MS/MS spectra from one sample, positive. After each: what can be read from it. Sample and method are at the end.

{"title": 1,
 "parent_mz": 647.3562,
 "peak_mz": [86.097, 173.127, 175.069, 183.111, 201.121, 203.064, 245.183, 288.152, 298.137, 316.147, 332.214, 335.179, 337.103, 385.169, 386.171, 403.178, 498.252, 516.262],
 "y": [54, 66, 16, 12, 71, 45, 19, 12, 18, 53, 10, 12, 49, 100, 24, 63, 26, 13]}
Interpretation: C28H51N6O11+; most likely C28H50N6O11 as [M+H]+. No structure assigned. A better scan would help confirm this. (p = 0.75). Observed at 221 s.
Fragment ions: m/z 86.097 C5H12N+; m/z 173.127 C8H17N2O2+; m/z 183.111 C9H15N2O2+; m/z 245.183 C12H25N2O3+; m/z 498.252 C22H36N5O8+; m/z 516.262 C22H38N5O9+

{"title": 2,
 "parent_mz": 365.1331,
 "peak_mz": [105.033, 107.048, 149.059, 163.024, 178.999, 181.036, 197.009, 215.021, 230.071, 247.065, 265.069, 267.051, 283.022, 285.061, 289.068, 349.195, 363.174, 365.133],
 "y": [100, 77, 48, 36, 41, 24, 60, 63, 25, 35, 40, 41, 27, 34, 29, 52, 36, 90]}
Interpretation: Tentative composition C20H22NaO5+. A better scan would help confirm this. Observed at 222 s.

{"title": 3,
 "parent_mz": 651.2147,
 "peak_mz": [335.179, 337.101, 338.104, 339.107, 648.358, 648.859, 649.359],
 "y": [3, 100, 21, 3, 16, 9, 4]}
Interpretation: Tentative composition C36H36NaO10+. (p = 0.87). Observed at 249 s.

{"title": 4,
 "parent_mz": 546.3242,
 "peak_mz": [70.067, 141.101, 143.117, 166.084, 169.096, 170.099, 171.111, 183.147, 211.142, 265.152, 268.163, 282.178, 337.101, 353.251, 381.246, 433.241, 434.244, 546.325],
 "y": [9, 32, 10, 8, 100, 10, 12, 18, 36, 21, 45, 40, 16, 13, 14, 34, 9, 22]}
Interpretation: [M+H]+ of C28H43N5O6; a weak lead is CCC(C)C(N)C(=O)N1CCCC1C(=O)NC(C)C(=O)NC(C(=O)NC(Cc1ccccc1)C(=O)O)C(C)C or something close to it. Likely class: Polypeptides. A better scan would help confirm this. (p = 0.52). Observed at 221 s.
Fragment ions: m/z 70.067 C4H8N+; m/z 141.101 C7H13N2O+; m/z 143.117 C7H15N2O+; m/z 169.096 C8H13N2O2+; m/z 353.251 C18H33N4O3+; m/z 381.246 C19H33N4O4+; m/z 433.241 C22H33N4O5+; m/z 546.325 precursor
Ranked candidates for C28H43N5O6 [M+H]+: CCC(C)C(N)C(=O)N1CCCC1C(=O)NC(C)C(=O)NC(C(=O)NC(Cc1ccccc1)C(=O)O)C(C)C 37%; CC(C)CC(N)C(=O)N1CCCC1C(=O)NC(C)C(=O)NC(C(=O)NC(Cc1ccccc1)C(=O)O)C(C)C (in silico) 3%; not listed 60%

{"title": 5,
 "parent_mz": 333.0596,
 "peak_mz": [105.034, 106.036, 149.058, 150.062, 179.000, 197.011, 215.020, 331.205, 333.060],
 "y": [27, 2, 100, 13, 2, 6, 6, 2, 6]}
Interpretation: Likely Sulfadimethoxine, COc1cc(NS(=O)(=O)c2ccc(N)cc2)nc(OC)n1 (C12H14N4O4S, [M+Na]+). Likely class: Benzene and substituted derivatives. This ion alone may not settle the call. (p = 0.70). Observed at 232 s.
Fragment ions: m/z 105.034 C7H5O+; m/z 333.060 precursor

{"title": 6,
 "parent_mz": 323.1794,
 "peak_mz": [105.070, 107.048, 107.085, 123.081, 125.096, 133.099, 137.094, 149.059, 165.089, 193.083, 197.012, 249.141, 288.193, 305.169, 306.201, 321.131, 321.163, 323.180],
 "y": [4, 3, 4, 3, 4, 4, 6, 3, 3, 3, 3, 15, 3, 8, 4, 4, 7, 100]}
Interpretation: C16H28NaO5+; most likely C16H28O5 as [M+Na]+. No structure assigned. A better scan would help confirm this. (p = 0.72). Observed at 248 s.
Fragment ions: m/z 105.070 C8H9+; m/z 107.085 C8H11+; m/z 123.081 C8H11O+; m/z 125.096 C8H13O+; m/z 149.059 C9H9O2+; m/z 193.083 C9H14NaO3+; m/z 305.169 C16H26NaO4+ (H2O lost); m/z 323.180 precursor

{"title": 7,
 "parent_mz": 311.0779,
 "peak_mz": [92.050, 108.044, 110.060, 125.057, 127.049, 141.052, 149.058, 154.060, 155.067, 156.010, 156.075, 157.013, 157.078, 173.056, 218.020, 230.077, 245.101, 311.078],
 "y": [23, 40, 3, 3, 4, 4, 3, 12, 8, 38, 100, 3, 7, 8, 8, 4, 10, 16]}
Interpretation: Likely Sulfadimethoxine, COc1cc(NS(=O)(=O)c2ccc(N)cc2)nc(OC)n1 (C12H14N4O4S, [M+H]+). Likely class: Benzene and substituted derivatives. (p = 0.79). Observed at 233 s.
Fragment ions: m/z 92.050 C6H6N+; m/z 108.044 C6H6NO+; m/z 154.060 C6H8N3O2+; m/z 156.010 C6H6NO2S+; m/z 156.075 C6H10N3O2+; m/z 173.056 C6H9N2O4+; m/z 245.101 C12H13N4O2+ (H2O2S lost); m/z 311.078 precursor
Ranked candidates for C12H14N4O4S [M+H]+: Sulfadimethoxine, COc1cc(NS(=O)(=O)c2ccc(N)cc2)nc(OC)n1 79%; sulphamoprine, COc1cc(OC)nc(NS(=O)(=O)c2ccc(N)cc2)n1 9%; Sulfadoxine, COc1ncnc(NS(=O)(=O)c2ccc(N)cc2)c1OC 5%; not listed 7%

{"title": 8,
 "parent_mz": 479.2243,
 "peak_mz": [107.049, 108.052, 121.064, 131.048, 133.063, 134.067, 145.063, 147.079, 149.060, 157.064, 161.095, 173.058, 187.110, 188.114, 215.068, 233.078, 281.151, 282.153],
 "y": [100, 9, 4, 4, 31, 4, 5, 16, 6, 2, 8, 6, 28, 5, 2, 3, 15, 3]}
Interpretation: [M+H]+ of C25H34O9; a weak lead is OCC1OC(OC(CCc2ccc(O)cc2)CC(O)CCc2ccc(O)cc2)C(O)C(O)C1O or something close to it. (p = 0.51). Observed at 218 s.
Fragment ions: m/z 107.049 C7H7O+; m/z 133.063 C9H9O+; m/z 145.063 C10H9O+; m/z 147.079 C10H11O+; m/z 149.060 C9H9O2+; m/z 161.095 C11H13O+; m/z 173.058 C11H9O2+; m/z 187.110 C13H15O+; m/z 281.151 C19H21O2+
Ranked candidates for C25H34O9 [M+H]+: OCC1OC(OC(CCc2ccc(O)cc2)CC(O)CCc2ccc(O)cc2)C(O)C(O)C1O 24%; not listed 76%

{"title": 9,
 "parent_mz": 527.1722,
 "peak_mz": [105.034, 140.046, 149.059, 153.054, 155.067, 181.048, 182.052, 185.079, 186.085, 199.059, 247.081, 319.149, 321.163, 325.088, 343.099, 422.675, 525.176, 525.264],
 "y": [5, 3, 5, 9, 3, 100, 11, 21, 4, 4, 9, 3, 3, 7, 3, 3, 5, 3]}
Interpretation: [M+H]+ of C24H30O13; a weak lead is COc1cc(C(=O)OCC2OC(Oc3cc(OC)c(OC)c(OC)c3)C(O)C(O)C2O)cc(OC)c1O or something close to it. Likely class: Tannins. (p = 0.52). Observed at 226 s.
Fragment ions: m/z 105.034 C7H5O+; m/z 149.059 C9H9O2+; m/z 153.054 C8H9O3+; m/z 181.048 C9H9O4+; m/z 185.079 C9H13O4+; m/z 199.059 C9H11O5+; m/z 247.081 C10H15O7+; m/z 325.088 C15H17O8+
Ranked candidates for C24H30O13 [M+H]+: COc1cc(C(=O)OCC2OC(Oc3cc(OC)c(OC)c(OC)c3)C(O)C(O)C2O)cc(OC)c1O 12%; COc1cc(OC)c(OC2OC(COC(=O)c3cc(OC)c(O)c(OC)c3)C(O)C(O)C2O)c(OC)c1 (in silico) 4%; not listed 84%

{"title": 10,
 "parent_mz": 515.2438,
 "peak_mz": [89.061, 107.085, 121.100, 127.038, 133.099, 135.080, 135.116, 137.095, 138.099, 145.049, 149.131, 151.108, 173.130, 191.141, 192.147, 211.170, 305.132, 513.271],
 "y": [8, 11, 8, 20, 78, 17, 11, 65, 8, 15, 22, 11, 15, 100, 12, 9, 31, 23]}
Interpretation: C25H39O11+; most likely C25H38O11 as [M+H]+. No structure assigned. (p = 0.82). Observed at 234 s.
Fragment ions: m/z 89.061 C4H9O2+; m/z 107.085 C8H11+; m/z 121.100 C9H13+; m/z 127.038 C6H7O3+; m/z 133.099 C10H13+; m/z 135.080 C9H11O+; m/z 135.116 C10H15+; m/z 137.095 C9H13O+; m/z 145.049 C6H9O4+; m/z 149.131 C11H17+; m/z 173.130 C13H17+; m/z 191.141 C13H19O+; m/z 211.170 C13H23O2+

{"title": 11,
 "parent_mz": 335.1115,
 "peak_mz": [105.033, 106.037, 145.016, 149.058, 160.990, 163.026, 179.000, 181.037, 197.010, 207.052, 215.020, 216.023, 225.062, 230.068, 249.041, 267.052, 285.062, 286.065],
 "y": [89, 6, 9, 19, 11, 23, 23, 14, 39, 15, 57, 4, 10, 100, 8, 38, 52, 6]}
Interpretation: Likely metal adduct ion. (p = 0.52). Observed at 223 s.

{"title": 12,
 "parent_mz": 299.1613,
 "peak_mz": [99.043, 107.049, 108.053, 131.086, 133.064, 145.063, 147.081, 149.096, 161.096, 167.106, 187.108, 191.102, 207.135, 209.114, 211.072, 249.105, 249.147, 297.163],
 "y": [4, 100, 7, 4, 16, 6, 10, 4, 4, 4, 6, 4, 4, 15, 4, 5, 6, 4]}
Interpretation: Composition C19H23O3+; not identified further. A better scan would help confirm this. (p = 0.96). Observed at 218 s.
Fragment ions: m/z 107.049 C7H7O+; m/z 131.086 C10H11+; m/z 133.064 C9H9O+; m/z 145.063 C10H9O+; m/z 147.081 C10H11O+; m/z 149.096 C10H13O+; m/z 161.096 C11H13O+; m/z 249.147 C15H21O3+ (C4H2 lost)

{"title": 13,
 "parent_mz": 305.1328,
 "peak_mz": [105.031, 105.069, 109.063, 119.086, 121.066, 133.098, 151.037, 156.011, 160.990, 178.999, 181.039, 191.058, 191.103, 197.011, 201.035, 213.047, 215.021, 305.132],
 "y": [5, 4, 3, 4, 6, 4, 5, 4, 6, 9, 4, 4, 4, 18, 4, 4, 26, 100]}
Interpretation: Tentative composition C15H22NaO5+. A better scan would help confirm this. Observed at 233 s.

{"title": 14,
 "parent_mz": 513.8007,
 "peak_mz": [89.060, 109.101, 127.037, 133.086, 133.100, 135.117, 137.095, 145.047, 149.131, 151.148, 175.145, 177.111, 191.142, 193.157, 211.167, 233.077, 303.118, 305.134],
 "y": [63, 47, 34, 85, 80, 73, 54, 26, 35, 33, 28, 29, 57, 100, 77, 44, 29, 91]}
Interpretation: Fragments with one fitting formula: 109.101 C8H13+, 89.060 C4H9O2+. No confident formula. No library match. Observed at 236 s.

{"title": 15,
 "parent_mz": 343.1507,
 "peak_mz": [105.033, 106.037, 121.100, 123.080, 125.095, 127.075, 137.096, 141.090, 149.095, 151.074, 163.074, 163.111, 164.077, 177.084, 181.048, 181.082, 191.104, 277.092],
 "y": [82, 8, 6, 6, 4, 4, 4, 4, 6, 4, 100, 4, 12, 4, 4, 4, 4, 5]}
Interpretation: [M+H]+ of C20H22O5; a weak lead is Di(propylene glycol) dibenzoate, CC(COCC(C)OC(=O)c1ccccc1)OC(=O)c1ccccc1 or something close to it. A better scan would help confirm this. (p = 0.69). Observed at 239 s.
Fragment ions: m/z 105.033 C7H5O+; m/z 121.100 C9H13+; m/z 123.080 C8H11O+; m/z 125.095 C8H13O+; m/z 141.090 C8H13O2+; m/z 149.095 C10H13O+; m/z 163.074 C10H11O2+; m/z 191.104 C12H15O2+
Ranked candidates for C20H22O5 [M+H]+: Di(propylene glycol) dibenzoate, CC(COCC(C)OC(=O)c1ccccc1)OC(=O)c1ccccc1 36%; 2-(2-benzoyloxypropoxy)propyl benzoate, CC(COC(=O)c1ccccc1)OCC(C)OC(=O)c1ccccc1 20%; 3-(3-benzoyloxypropoxy)propyl benzoate, O=C(OCCCOCCCOC(=O)c1ccccc1)c1ccccc1 11%; 3-(2-benzoyloxypropoxy)propyl benzoate, CC(COCCCOC(=O)c1ccccc1)OC(=O)c1ccccc1 3%; not listed 30%

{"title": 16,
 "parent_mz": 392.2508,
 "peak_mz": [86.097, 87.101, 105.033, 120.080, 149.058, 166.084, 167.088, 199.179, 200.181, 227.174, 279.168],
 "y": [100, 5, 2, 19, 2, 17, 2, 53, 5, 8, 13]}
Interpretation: [M+H]+ of C21H33N3O4; a weak lead is Leu-Leu-Phe, CC(C)CC(N)C(=O)NC(CC(C)C)C(=O)NC(Cc1ccccc1)C(=O)O or something close to it. A better scan would help confirm this. (p = 0.51). Observed at 227 s.
Fragment ions: m/z 86.097 C5H12N+; m/z 120.080 C8H10N+; m/z 166.084 C9H12NO2+; m/z 199.179 C11H23N2O+; m/z 227.174 C12H23N2O2+; m/z 279.168 C15H23N2O3+
Ranked candidates for C21H33N3O4 [M+H]+: Leu-Leu-Phe, CC(C)CC(N)C(=O)NC(CC(C)C)C(=O)NC(Cc1ccccc1)C(=O)O 17%; Ile-Leu-Phe, CCC(C)C(N)C(=O)NC(CC(C)C)C(=O)NC(Cc1ccccc1)C(=O)O 4%; Leu-Ile-Phe, CCC(C)C(NC(=O)C(N)CC(C)C)C(=O)NC(Cc1ccccc1)C(=O)O 4%; Ile-Ile-Phe, CCC(C)C(N)C(=O)NC(C(=O)NC(Cc1ccccc1)C(=O)O)C(C)CC 3%; not listed 72%

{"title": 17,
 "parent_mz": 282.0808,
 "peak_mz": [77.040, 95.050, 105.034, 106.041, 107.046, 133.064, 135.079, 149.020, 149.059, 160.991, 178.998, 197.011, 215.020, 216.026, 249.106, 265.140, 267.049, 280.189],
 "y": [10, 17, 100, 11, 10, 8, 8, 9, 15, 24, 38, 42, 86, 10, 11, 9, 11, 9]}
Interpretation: Likely metal adduct ion. (p = 0.51). Observed at 225 s.

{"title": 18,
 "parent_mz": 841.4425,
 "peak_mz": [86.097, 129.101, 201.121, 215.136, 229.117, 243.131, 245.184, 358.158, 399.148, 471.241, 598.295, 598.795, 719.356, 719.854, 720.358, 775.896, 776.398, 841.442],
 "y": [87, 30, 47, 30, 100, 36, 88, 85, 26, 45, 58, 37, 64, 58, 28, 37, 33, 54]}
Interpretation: Fragments with one fitting formula: 86.097 C5H12N+. No confident formula. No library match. Observed at 227 s.

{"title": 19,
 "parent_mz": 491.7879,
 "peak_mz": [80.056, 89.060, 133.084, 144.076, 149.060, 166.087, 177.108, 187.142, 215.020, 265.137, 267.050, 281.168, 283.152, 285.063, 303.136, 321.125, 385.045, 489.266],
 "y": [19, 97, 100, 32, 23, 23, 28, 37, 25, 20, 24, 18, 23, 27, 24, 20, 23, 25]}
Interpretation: Fragments with one fitting formula: 89.060 C4H9O2+. No confident formula. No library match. Observed at 233 s.

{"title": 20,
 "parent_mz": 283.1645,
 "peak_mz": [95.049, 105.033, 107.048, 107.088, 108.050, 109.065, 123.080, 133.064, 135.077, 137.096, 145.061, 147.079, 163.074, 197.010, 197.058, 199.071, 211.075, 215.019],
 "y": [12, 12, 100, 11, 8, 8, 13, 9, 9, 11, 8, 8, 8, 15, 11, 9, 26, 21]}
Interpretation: Candidate ion formulas, none certain: C14H23N2O4+, score 0.09. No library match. Observed at 247 s.

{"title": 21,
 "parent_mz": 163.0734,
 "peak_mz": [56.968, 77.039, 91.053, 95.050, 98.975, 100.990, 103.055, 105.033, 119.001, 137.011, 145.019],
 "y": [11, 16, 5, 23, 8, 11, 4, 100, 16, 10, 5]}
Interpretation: No confident formula. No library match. Observed at 226 s.

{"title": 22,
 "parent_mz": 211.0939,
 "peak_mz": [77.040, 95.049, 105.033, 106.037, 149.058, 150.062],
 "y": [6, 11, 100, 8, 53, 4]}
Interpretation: Likely 2-(2-Hydroxyethoxy)ethyl benzoate, O=C(OCCOCCO)c1ccccc1 (C11H14O4, [M+H]+). Likely class: Benzene and substituted derivatives. (p = 0.75). Observed at 243 s.
Fragment ions: m/z 77.040 C6H5+ phenyl; m/z 95.049 C6H7O+; m/z 105.033 C7H5O+ benzoyl; m/z 149.058 C9H9O2+ (C2H6O2 lost)
Ranked candidates for C11H14O4 [M+H]+: 2-(2-Hydroxyethoxy)ethyl benzoate, O=C(OCCOCCO)c1ccccc1 75%; not listed 25%

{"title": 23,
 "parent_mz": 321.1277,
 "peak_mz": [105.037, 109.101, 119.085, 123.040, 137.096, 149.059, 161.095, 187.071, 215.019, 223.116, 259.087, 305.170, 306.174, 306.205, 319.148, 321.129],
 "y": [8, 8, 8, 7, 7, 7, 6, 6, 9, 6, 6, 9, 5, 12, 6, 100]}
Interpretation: Composition C15H22NaO6+; not identified further. A better scan would help confirm this. Observed at 244 s.

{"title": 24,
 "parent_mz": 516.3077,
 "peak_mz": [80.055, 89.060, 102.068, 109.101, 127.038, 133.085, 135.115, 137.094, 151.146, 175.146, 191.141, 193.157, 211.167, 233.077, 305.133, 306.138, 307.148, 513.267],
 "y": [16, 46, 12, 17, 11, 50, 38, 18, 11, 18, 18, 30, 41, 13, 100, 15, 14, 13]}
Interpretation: Fragments with one fitting formula: 89.060 C4H9O2+. No confident formula. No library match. Observed at 237 s.

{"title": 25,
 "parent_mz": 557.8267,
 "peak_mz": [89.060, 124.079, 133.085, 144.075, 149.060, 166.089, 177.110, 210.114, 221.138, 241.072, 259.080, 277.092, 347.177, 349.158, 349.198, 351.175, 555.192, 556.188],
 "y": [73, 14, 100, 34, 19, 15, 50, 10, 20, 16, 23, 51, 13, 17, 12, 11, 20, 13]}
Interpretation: Fragments with one fitting formula: 89.060 C4H9O2+. No confident formula. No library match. Observed at 240 s.

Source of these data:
Organism: Homo sapiens
Instrument: maXis
Preparation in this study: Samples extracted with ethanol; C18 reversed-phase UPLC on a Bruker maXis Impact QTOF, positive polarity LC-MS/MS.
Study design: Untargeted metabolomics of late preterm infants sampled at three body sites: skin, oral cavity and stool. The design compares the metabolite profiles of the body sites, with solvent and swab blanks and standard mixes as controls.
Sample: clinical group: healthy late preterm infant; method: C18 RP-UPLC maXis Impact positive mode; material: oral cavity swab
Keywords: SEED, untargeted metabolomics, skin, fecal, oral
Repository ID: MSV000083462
